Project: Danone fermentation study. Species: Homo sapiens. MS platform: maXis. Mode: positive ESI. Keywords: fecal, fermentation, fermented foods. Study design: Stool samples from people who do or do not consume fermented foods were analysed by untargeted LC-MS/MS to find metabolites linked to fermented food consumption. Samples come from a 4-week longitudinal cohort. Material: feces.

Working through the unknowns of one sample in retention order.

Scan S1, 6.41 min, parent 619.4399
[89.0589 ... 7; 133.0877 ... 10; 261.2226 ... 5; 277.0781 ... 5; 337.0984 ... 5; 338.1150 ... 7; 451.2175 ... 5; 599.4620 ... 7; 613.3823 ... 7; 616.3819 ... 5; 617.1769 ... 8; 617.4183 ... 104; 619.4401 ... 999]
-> Ion formula probably C31H64NaO10+. This ion alone may not settle the call.

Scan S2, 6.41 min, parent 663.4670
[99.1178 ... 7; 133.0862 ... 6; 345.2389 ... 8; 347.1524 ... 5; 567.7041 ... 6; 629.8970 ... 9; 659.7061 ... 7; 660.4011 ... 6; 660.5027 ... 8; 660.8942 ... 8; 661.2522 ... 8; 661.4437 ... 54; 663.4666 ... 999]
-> Ion formula probably C33H68NaO11+. This ion alone may not settle the call.

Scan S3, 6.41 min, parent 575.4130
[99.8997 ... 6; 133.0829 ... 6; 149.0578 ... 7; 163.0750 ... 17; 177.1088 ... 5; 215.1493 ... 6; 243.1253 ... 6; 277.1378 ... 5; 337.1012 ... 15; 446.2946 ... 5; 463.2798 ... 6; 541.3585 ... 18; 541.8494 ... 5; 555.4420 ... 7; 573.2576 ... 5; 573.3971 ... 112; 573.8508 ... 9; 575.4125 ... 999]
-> Ion formula probably C29H60NaO9+. This ion alone may not settle the call.

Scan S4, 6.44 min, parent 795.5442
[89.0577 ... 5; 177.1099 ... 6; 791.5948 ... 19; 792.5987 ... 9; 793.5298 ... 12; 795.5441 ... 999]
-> Ion formula probably C39H80NaO14+. This ion alone may not settle the call.

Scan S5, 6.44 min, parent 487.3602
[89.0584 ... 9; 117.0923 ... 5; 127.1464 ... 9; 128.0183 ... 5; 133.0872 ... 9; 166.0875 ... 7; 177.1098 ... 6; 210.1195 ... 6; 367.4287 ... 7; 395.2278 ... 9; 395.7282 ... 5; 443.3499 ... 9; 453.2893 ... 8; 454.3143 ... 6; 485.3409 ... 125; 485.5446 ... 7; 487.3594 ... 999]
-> Ion formula probably C25H52NaO7+. This ion alone may not settle the call.

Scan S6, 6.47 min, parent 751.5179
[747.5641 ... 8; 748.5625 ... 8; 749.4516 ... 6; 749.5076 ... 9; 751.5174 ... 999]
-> Ion formula probably C37H76NaO13+. This ion alone may not settle the call.

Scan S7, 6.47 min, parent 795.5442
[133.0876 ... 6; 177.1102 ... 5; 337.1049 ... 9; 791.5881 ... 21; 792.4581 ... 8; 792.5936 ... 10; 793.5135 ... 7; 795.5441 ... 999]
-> Ion formula probably C39H80NaO14+. This ion alone may not settle the call.

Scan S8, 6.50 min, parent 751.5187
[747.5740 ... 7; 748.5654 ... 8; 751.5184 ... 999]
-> Ion formula probably C37H76NaO13+. This ion alone may not settle the call.

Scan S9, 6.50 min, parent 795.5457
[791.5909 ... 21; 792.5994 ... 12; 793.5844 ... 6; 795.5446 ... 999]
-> Ion formula probably C39H80NaO14+. This ion alone may not settle the call.

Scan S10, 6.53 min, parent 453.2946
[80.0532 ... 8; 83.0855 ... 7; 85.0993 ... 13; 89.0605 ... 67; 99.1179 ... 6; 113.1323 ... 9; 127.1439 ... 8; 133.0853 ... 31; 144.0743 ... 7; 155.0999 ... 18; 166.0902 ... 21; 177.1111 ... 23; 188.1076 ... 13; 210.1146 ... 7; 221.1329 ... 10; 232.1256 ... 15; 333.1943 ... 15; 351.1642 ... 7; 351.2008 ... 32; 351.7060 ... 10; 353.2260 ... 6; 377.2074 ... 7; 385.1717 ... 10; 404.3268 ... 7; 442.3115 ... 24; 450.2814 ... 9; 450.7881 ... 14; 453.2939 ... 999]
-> Small ions: 113.1323 C8H17+, 89.0605 C4H9O2+, 83.0855 C6H11+. Formula: undetermined. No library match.

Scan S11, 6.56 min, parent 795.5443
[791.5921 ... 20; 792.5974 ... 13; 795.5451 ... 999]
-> Ion formula probably C39H80NaO14+. This ion alone may not settle the call.

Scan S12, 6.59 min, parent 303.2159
[89.0231 ... 999 [C3H5O3+]; 90.0260 ... 39; 107.0329 ... 18; 135.0259 ... 11; 145.0853 ... 968 [C7H13O3+]; 146.0888 ... 100; 173.0822 ... 18; 191.0948 ... 11; 201.1483 ... 190 [C11H21O3+]; 202.1508 ... 46; 219.1597 ... 48 [C11H23O4+ (C5H8O lost)]; 247.1561 ... 14]
-> Likely dibutyl 2-butoxybutanedioate, CCCCOC(=O)CC(OCCCC)C(=O)OCCCC (C16H30O5, [M+H]+).
Ranked candidates for C16H30O5 [M+H]+: 0.72 dibutyl 2-butoxybutanedioate, CCCCOC(=O)CC(OCCCC)C(=O)OCCCC; 0.03 bis(2-methylpropyl) 2-(2-methylpropoxy)butanedioate, CC(C)COC(=O)CC(OCC(C)C)C(=O)OCC(C)C; 0.25 other

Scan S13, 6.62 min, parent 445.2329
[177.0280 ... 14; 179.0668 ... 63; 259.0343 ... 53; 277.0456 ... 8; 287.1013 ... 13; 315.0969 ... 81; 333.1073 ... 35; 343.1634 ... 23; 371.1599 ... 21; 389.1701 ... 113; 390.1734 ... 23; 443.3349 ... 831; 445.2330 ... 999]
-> Ion formula probably C20H39NaO7P+.

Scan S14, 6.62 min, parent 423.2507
[134.9836 ... 170 [C3H4O4P+]; 152.9946 ... 395 [C3H6O5P+]; 153.9992 ... 15; 162.9787 ... 251 [C4H4O5P+]; 163.9826 ... 15; 180.9892 ... 999 [C4H6O6P+]; 181.9926 ... 47; 182.9938 ... 14; 198.9995 ... 240 [C4H8O7P+]; 237.0518 ... 240 [C8H14O6P+]; 238.0564 ... 19; 239.1482 ... 12; 255.0631 ... 41 [C8H16O7P+]; 293.1153 ... 167 [C12H22O6P+]; 294.1190 ... 16; 311.1252 ... 135 [C12H24O7P+]; 312.1283 ... 18; 349.1770 ... 92 [C16H30O6P+ (C4H10O lost)]; 350.1813 ... 11; 367.1880 ... 171 [C16H32O7P+ (C4H8 lost)]; 368.1894 ... 26; 423.2505 ... 192 [C20H40O7P+ precursor]]
-> [M+H]+ of C20H39O7P; best candidate, uncertain: dibutyl 2-dibutoxyphosphorylbutanedioate, CCCCOC(=O)CC(C(=O)OCCCC)P(=O)(OCCCC)OCCCC.
Ranked candidates for C20H39O7P [M+H]+: 0.61 dibutyl 2-dibutoxyphosphorylbutanedioate, CCCCOC(=O)CC(C(=O)OCCCC)P(=O)(OCCCC)OCCCC; 0.39 other

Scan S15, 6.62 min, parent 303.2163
[89.0232 ... 999 [C3H5O3+]; 90.0282 ... 30; 107.0741 ... 25; 117.0129 ... 17; 145.0861 ... 910 [C7H13O3+]; 146.0871 ... 60; 155.0702 ... 18; 162.0417 ... 12; 177.8492 ... 15; 197.1187 ... 12; 201.1474 ... 116 [C11H21O3+]; 202.1530 ... 38; 219.1533 ... 28; 303.2141 ... 19 [C16H31O5+ precursor]]
-> Likely dibutyl 2-butoxybutanedioate, CCCCOC(=O)CC(OCCCC)C(=O)OCCCC (C16H30O5, [M+H]+).
Ranked candidates for C16H30O5 [M+H]+: 0.72 dibutyl 2-butoxybutanedioate, CCCCOC(=O)CC(OCCCC)C(=O)OCCCC; 0.03 bis(2-methylpropyl) 2-(2-methylpropoxy)butanedioate, CC(C)COC(=O)CC(OCC(C)C)C(=O)OCC(C)C; 0.25 other

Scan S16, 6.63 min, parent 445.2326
[177.0286 ... 11 [C4H11NaO4P+]; 179.0679 ... 43 [C8H12NaO3+]; 259.0340 ... 40 [C8H13NaO6P+]; 277.0436 ... 5; 287.1022 ... 9; 315.0963 ... 52 [C12H21NaO6P+]; 316.0998 ... 9; 333.1071 ... 38 [C12H23NaO7P+]; 343.1648 ... 12; 345.1801 ... 7; 371.1586 ... 14 [C16H29NaO6P+ (C4H10O lost)]; 389.1699 ... 86 [C16H31NaO7P+ (C4H8 lost)]; 390.1737 ... 15; 443.3343 ... 250; 445.2326 ... 999 [C20H39NaO7P+ precursor]]
-> Ion formula probably C20H39NaO7P+. Class: Organic phosphonic acids and derivatives.

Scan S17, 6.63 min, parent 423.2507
[134.9839 ... 164 [C3H4O4P+]; 152.9944 ... 361 [C3H6O5P+]; 153.9979 ... 10; 162.9787 ... 238 [C4H4O5P+]; 163.9823 ... 11; 180.9894 ... 999 [C4H6O6P+]; 181.9923 ... 40; 182.9945 ... 12; 199.0000 ... 230 [C4H8O7P+]; 237.0518 ... 272 [C8H14O6P+]; 238.0547 ... 21; 255.0623 ... 41 [C8H16O7P+]; 293.1142 ... 184 [C12H22O6P+]; 294.1176 ... 21; 311.1249 ... 144 [C12H24O7P+]; 312.1287 ... 13; 349.1765 ... 88 [C16H30O6P+ (C4H10O lost)]; 350.1784 ... 13; 367.1875 ... 196 [C16H32O7P+ (C4H8 lost)]; 368.1916 ... 29; 423.2505 ... 234 [C20H40O7P+ precursor]]
-> Likely dibutyl 2-dibutoxyphosphorylbutanedioate, CCCCOC(=O)CC(C(=O)OCCCC)P(=O)(OCCCC)OCCCC (C20H39O7P, [M+H]+).
Ranked candidates for C20H39O7P [M+H]+: 0.76 dibutyl 2-dibutoxyphosphorylbutanedioate, CCCCOC(=O)CC(C(=O)OCCCC)P(=O)(OCCCC)OCCCC; 0.24 other

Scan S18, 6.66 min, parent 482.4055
[85.1015 ... 62 [C6H13+]; 86.1061 ... 20; 89.0593 ... 242; 97.1010 ... 15; 99.1175 ... 22; 107.0696 ... 16; 113.1324 ... 52 [C8H17+]; 115.0749 ... 15; 133.0852 ... 291; 134.0865 ... 17; 177.1105 ... 87; 183.2152 ... 29; 195.1234 ... 13; 221.1366 ... 18; 239.1465 ... 19; 271.2642 ... 56; 283.1739 ... 223 [C12H27O7+]; 284.1786 ... 55; 285.2740 ... 12; 315.2889 ... 40; 377.3293 ... 27; 417.3412 ... 17; 465.2809 ... 22; 465.3781 ... 999 [C25H53O7+ (NH3 lost)]; 466.3828 ... 241; 467.3871 ... 51; 479.3101 ... 16; 482.4035 ... 391 [C25H56NO7+ precursor]]
-> Likely formula C25H52O7 ([M+NH4]+, ion C25H56NO7+). Class: Organooxygen compounds.
Ranked candidates for C25H52O7 [M+NH4]+: 0.33 CCCCCCCCCCCCCOCCOCCOCCOCCOCCOCCO; 0.15 CC(C)CCCCCCCCCCOCCOCCOCCOCCOCCOCCO; 0.52 other

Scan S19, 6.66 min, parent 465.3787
[85.1018 ... 248 [C6H13+]; 87.0434 ... 44 [C4H7O2+]; 89.0604 ... 854; 99.1175 ... 44 [C7H15+]; 107.0721 ... 36; 113.1326 ... 154 [C8H17+]; 117.0901 ... 39 [C6H13O2+]; 127.1455 ... 60; 133.0866 ... 726; 134.0917 ... 50; 135.1020 ... 46 [C6H15O3+]; 164.9277 ... 71; 177.1116 ... 378; 178.1132 ... 47; 183.2105 ... 219 [C13H27+]; 195.1225 ... 119 [C8H19O5+]; 221.1365 ... 94; 227.2340 ... 130; 239.1520 ... 95; 265.1622 ... 43; 271.2639 ... 234 [C17H35O2+]; 283.1773 ... 856; 284.1769 ... 98; 315.2881 ... 78 [C19H39O3+]; 400.3161 ... 41; 421.3506 ... 66 [C23H49O6+ (C2H4O lost)]; 431.2902 ... 62; 465.3779 ... 999 [C25H53O7+ precursor]]
-> Likely formula C25H52O7 ([M+H]+, ion C25H53O7+).
Ranked candidates for C25H52O7 [M+H]+: 0.34 CCCCCCCCCCCCCOCCOCCOCCOCCOCCOCCO; 0.13 CC(C)CCCCCCCCCCOCCOCCOCCOCCOCCOCCO; 0.53 other
